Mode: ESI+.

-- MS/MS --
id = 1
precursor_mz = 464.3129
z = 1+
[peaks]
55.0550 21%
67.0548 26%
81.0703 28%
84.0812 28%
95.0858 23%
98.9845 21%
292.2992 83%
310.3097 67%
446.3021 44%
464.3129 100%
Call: Likely formula C23H46NO6P ([M+H]+, ion C23H47NO6P+). Confidence 0.95. Elutes at 3.0 min.
Assigned peaks: 464.3129 precursor; 446.3021 C23H45NO5P+ loss of H2O; 310.3097 C20H40NO+; 98.9845 H4O4P+; 95.0858 C7H11+; 84.0812 C5H10N+; 81.0703 C6H9+; 67.0548 C5H7+; 55.0550 C4H7+
Ranked candidates for C23H46NO6P [M+H]+: CCCCCC=CCC=CCCCCCCCCNCCOP(=O)(O)OCC(O)CO (in silico), p=13%; something else, p=87%

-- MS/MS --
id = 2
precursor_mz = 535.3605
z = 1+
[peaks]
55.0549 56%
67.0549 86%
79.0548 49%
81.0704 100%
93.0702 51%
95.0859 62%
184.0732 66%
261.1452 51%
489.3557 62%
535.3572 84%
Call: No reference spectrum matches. No confident formula. Neutral losses: CH2O2 to 489.3557. By mass alone: 95.0859 C7H11+, 93.0702 C7H9+, 81.0704 C6H9+, 79.0548 C6H7+, 67.0549 C5H7+, 55.0549 C4H7+. Elutes at 3.4 min.

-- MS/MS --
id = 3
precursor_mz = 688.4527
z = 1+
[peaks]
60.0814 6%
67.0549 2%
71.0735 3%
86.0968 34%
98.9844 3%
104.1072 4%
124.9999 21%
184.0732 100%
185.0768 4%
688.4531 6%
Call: Best ion formula, uncertain: C36H67NO9P+. Confidence 0.88. Elutes at 3.2 min.
Assigned peaks: 688.4531 precursor; 184.0732 C5H15NO4P+; 124.9999 C2H6O4P+; 86.0968 C5H12N+; 60.0814 C3H10N+

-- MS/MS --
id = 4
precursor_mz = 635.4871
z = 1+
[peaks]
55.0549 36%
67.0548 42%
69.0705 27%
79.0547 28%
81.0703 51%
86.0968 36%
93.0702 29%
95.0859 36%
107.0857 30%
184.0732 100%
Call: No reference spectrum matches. No confident formula. By mass alone: 107.0857 C8H11+, 95.0859 C7H11+, 93.0702 C7H9+, 86.0968 C5H12N+, 81.0703 C6H9+, 79.0547 C6H7+, 69.0705 C5H9+, 67.0548 C5H7+, 55.0549 C4H7+. Elutes at 3.0 min.

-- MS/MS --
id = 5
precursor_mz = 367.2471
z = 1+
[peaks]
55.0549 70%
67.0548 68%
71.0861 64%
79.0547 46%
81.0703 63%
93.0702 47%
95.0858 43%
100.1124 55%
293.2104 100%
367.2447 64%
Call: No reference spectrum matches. No confident formula. By mass alone: 100.1124 C6H14N+, 95.0858 C7H11+, 93.0702 C7H9+, 81.0703 C6H9+, 79.0547 C6H7+, 71.0861 C5H11+, 67.0548 C5H7+, 55.0549 C4H7+. Elutes at 3.1 min.

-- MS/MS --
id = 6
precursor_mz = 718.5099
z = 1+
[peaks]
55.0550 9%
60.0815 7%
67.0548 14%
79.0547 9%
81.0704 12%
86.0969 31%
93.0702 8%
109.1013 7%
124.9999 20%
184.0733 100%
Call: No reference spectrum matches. No confident formula. By mass alone: 109.1013 C8H13+, 93.0702 C7H9+, 86.0969 C5H12N+, 81.0704 C6H9+, 79.0547 C6H7+, 67.0548 C5H7+, 60.0815 C3H10N+, 55.0550 C4H7+. Elutes at 3.4 min.

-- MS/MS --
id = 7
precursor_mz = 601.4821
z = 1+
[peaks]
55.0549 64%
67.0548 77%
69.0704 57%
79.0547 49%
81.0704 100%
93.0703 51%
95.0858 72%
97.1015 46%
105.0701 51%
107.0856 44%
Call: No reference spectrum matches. No confident formula. By mass alone: 107.0856 C8H11+, 105.0701 C8H9+, 97.1015 C7H13+, 95.0858 C7H11+, 93.0703 C7H9+, 81.0704 C6H9+, 79.0547 C6H7+, 69.0704 C5H9+, 67.0548 C5H7+, 55.0549 C4H7+. Elutes at 3.2 min.

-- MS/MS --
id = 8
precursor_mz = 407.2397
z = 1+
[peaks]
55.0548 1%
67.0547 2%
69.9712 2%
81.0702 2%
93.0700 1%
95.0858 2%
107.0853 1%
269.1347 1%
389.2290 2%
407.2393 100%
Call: Best ion formula, uncertain: C21H36NaO6+. Confidence 0.74. Elutes at 3.1 min.
Assigned peaks: 407.2393 precursor; 389.2290 C21H34NaO5+ loss of H2O; 107.0853 C8H11+; 95.0858 C7H11+; 93.0700 C7H9+; 81.0702 C6H9+; 67.0547 C5H7+; 55.0548 C4H7+

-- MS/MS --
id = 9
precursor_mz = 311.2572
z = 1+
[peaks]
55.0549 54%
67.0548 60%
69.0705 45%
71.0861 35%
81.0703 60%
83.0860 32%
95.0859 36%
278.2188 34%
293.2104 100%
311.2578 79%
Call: The ion is C19H35O3+. Confidence 0.99. Elutes at 3.1 min.
Assigned peaks: 311.2578 precursor; 95.0859 C7H11+; 83.0860 C6H11+; 81.0703 C6H9+; 71.0861 C5H11+; 69.0705 C5H9+; 67.0548 C5H7+; 55.0549 C4H7+

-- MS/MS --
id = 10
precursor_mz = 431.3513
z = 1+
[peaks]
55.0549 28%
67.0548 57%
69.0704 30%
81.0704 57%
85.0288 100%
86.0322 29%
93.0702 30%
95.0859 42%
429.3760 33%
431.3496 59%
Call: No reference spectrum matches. Tentative formulas, best first: C28H47O3+ 0.79. Assuming C28H47O3+: fragments: 95.0859 C7H11+, 93.0702 C7H9+, 85.0288 C4H5O2+, 81.0704 C6H9+, 69.0704 C5H9+, 67.0548 C5H7+, 55.0549 C4H7+. Elutes at 3.0 min.

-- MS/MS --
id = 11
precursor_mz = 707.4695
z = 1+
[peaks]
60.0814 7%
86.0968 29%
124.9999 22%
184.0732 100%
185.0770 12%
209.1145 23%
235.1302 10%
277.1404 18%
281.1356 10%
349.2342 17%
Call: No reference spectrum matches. No confident formula. By mass alone: 86.0968 C5H12N+, 60.0814 C3H10N+. Elutes at 3.4 min.

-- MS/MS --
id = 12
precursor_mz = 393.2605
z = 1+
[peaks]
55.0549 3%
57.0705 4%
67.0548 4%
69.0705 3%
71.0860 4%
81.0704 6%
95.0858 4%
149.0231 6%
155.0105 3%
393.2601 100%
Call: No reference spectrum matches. No confident formula. By mass alone: 95.0858 C7H11+, 81.0704 C6H9+, 71.0860 C5H11+, 69.0705 C5H9+, 67.0548 C5H7+, 57.0705 C4H9+, 55.0549 C4H7+. Elutes at 3.2 min.

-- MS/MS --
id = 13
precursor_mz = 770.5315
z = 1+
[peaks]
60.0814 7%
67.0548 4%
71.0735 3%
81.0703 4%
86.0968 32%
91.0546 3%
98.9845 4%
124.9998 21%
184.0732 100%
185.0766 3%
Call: A weak lead: PC 34:4;O, C42H76NO9P, [M+H]+. Confidence 0.69. Elutes at 3.4 min.
Assigned peaks: 184.0732 C5H15NO4P+; 124.9998 C2H6O4P+; 86.0968 C5H12N+; 67.0548 C5H7+; 60.0814 C3H10N+

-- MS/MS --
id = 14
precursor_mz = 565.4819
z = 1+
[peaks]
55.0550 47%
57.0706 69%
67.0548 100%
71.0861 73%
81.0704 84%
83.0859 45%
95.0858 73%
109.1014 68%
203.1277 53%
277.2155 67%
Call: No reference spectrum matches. No confident formula. By mass alone: 109.1014 C8H13+, 95.0858 C7H11+, 83.0859 C6H11+, 81.0704 C6H9+, 71.0861 C5H11+, 67.0548 C5H7+, 57.0706 C4H9+, 55.0550 C4H7+. Elutes at 3.3 min.

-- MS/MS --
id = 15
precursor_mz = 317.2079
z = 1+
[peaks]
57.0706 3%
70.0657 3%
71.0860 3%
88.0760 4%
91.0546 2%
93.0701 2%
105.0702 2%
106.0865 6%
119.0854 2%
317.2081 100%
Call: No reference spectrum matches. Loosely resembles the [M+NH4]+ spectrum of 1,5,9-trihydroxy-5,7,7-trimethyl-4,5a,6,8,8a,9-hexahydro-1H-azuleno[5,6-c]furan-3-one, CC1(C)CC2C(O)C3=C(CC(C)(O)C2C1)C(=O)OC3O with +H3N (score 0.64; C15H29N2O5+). Tentative formulas, best first: C15H29N2O5+ 0.12. By mass alone: 119.0854 C9H11+, 106.0865 C4H12NO2+, 105.0702 C8H9+, 93.0701 C7H9+, 91.0546 C7H7+, 88.0760 C4H10NO+, 71.0860 C5H11+, 70.0657 C4H8N+, 57.0706 C4H9+. Possible markers: 91.0546 (benzyl or tropylium), 70.0657 (proline immonium). Elutes at 3.0 min.

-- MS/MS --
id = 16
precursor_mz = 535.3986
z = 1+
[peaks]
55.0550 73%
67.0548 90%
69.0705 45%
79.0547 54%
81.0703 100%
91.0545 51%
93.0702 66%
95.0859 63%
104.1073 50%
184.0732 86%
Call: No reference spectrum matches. No confident formula. By mass alone: 104.1073 C5H14NO+, 95.0859 C7H11+, 93.0702 C7H9+, 91.0545 C7H7+, 81.0703 C6H9+, 79.0547 C6H7+, 69.0705 C5H9+, 67.0548 C5H7+, 55.0550 C4H7+. Possible markers: 104.1073 (choline), 91.0545 (benzyl or tropylium). Elutes at 3.1 min.

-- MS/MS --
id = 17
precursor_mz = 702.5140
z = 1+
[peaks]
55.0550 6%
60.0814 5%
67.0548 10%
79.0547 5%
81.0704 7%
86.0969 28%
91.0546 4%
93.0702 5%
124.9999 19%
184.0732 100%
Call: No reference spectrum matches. No confident formula. By mass alone: 86.0969 C5H12N+, 81.0704 C6H9+, 79.0547 C6H7+, 67.0548 C5H7+, 60.0814 C3H10N+, 55.0550 C4H7+. Elutes at 3.4 min.

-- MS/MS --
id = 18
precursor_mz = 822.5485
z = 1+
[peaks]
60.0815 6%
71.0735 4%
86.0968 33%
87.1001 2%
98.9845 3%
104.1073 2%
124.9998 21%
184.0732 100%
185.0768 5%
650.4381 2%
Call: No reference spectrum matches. No confident formula. By mass alone: 86.0968 C5H12N+, 60.0815 C3H10N+. Elutes at 3.3 min.

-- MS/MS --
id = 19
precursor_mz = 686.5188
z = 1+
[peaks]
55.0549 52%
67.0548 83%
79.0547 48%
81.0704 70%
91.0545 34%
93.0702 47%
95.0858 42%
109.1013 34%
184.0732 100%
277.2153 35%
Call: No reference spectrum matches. No confident formula. By mass alone: 109.1013 C8H13+, 95.0858 C7H11+, 93.0702 C7H9+, 91.0545 C7H7+, 81.0704 C6H9+, 79.0547 C6H7+, 67.0548 C5H7+, 55.0549 C4H7+. Possible markers: 91.0545 (benzyl or tropylium). Elutes at 3.4 min.

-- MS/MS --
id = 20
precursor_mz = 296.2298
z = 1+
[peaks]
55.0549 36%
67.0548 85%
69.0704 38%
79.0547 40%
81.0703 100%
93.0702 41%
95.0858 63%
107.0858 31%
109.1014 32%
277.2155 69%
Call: A weak lead: FA 18:3;O, C18H30O3, [M+H]+. The selected precursor is its M+1 isotope peak. Confidence 0.52. Elutes at 3.2 min.

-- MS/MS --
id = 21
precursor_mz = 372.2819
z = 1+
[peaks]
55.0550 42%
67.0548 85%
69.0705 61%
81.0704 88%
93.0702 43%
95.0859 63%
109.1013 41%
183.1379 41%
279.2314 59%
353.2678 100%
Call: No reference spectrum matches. No confident formula. By mass alone: 109.1013 C8H13+, 95.0859 C7H11+, 93.0702 C7H9+, 81.0704 C6H9+, 69.0705 C5H9+, 67.0548 C5H7+, 55.0550 C4H7+. Elutes at 3.0 min.

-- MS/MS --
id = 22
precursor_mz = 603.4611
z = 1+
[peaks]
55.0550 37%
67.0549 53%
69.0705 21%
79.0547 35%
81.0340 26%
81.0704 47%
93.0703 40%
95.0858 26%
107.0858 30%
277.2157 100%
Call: Best ion formula, uncertain: C37H63O6+. Confidence 0.74. Elutes at 3.0 min.
Assigned peaks: 277.2157 C18H29O2+; 107.0858 C8H11+; 95.0858 C7H11+; 93.0703 C7H9+; 81.0704 C6H9+; 81.0340 C5H5O+; 79.0547 C6H7+; 69.0705 C5H9+; 67.0549 C5H7+; 55.0550 C4H7+

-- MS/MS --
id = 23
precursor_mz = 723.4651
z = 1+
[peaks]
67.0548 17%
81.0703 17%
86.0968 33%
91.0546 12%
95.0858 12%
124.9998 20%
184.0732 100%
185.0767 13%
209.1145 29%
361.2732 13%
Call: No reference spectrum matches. No confident formula. By mass alone: 95.0858 C7H11+, 91.0546 C7H7+, 86.0968 C5H12N+, 81.0703 C6H9+, 67.0548 C5H7+. Elutes at 3.4 min.

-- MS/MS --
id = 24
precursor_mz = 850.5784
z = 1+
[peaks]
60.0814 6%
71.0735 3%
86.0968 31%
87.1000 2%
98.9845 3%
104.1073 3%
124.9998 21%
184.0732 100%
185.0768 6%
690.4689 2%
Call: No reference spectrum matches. No confident formula. By mass alone: 86.0968 C5H12N+, 60.0814 C3H10N+. Elutes at 3.4 min.

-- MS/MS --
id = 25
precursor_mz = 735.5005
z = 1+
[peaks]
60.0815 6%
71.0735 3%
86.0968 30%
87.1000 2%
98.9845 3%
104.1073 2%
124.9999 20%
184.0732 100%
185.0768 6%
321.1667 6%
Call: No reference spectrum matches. No confident formula. By mass alone: 86.0968 C5H12N+, 60.0815 C3H10N+. Elutes at 3.3 min.

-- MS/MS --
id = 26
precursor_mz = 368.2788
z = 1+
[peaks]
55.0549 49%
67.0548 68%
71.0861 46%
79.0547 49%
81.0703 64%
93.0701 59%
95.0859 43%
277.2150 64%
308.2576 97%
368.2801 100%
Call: The ion is C21H38NO4+. Confidence 0.98. Elutes at 3.0 min.
Assigned peaks: 368.2801 precursor; 95.0859 C7H11+; 93.0701 C7H9+; 81.0703 C6H9+; 79.0547 C6H7+; 71.0861 C5H11+; 67.0548 C5H7+; 55.0549 C4H7+

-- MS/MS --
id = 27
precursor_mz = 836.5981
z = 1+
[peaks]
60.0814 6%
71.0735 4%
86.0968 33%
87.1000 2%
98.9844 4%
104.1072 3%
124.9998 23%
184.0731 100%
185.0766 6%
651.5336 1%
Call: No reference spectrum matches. No confident formula. By mass alone: 86.0968 C5H12N+, 60.0814 C3H10N+. Elutes at 3.2 min.

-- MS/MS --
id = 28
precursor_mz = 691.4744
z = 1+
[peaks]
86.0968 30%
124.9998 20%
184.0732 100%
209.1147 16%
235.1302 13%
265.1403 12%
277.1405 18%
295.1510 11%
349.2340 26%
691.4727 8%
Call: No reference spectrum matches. No confident formula. By mass alone: 86.0968 C5H12N+. Elutes at 3.4 min.

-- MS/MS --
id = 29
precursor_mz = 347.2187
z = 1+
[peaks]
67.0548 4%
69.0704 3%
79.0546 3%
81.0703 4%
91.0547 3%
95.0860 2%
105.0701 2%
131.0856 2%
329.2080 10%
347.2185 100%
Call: Likely formula C19H32O4 ([M+Na]+, ion C19H32NaO4+). Confidence 0.84. Elutes at 3.3 min.
Assigned peaks: 347.2185 precursor; 329.2080 C19H30NaO3+ loss of H2O; 131.0856 C10H11+; 105.0701 C8H9+; 95.0860 C7H11+; 91.0547 C7H7+; 81.0703 C6H9+; 79.0546 C6H7+; 69.0704 C5H9+; 67.0548 C5H7+

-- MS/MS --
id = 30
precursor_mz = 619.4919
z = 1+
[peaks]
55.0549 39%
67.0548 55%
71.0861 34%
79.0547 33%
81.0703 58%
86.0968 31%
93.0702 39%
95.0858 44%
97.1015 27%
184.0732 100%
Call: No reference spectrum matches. No confident formula. By mass alone: 97.1015 C7H13+, 95.0858 C7H11+, 93.0702 C7H9+, 86.0968 C5H12N+, 81.0703 C6H9+, 79.0547 C6H7+, 71.0861 C5H11+, 67.0548 C5H7+, 55.0549 C4H7+. Elutes at 3.2 min.

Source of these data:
Sample origin: Mus musculus
Instrument: Q Exactive Plus
Time: 17 days after infection
Method: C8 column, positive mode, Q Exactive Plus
Material: oesophagus
Strain: C3H/HeJ
Health: healthy
Treatment: uninfected, no treatment
Project: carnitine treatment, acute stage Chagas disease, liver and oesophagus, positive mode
